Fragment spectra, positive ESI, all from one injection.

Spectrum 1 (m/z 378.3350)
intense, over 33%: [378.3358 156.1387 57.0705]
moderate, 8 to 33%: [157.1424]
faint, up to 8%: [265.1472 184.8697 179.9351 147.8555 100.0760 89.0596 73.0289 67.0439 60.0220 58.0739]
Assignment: No confident match or formula. RT 10.8 min.

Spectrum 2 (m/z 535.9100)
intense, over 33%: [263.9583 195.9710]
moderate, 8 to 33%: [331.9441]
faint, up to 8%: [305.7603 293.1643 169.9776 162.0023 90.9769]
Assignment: Likely inorganic or metal-containing ion. Confidence 0.80. RT 13.5 min.

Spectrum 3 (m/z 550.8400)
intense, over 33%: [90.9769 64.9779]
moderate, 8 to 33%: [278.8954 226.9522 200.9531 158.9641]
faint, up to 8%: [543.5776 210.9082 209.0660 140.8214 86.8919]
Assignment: Likely inorganic or metal-containing ion. Confidence 0.80. RT 13.9 min.

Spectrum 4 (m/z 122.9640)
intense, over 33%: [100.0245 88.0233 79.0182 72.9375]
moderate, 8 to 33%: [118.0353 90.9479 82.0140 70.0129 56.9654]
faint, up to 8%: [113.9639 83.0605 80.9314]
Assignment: Likely inorganic or metal-containing ion. Confidence 0.80. RT 14.1 min.

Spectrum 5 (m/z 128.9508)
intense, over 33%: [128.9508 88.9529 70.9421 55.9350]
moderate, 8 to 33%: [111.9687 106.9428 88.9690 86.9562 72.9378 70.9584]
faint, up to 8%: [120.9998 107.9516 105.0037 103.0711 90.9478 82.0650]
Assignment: Likely inorganic or metal-containing ion. Confidence 0.80. RT 15.9 min.

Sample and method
Mass spectrometer: Q Exactive
Run type: blank
Title: ONR Primary - Rat - fecal
Keywords: ONR, Stool, metabolomics, sleep, GNPS
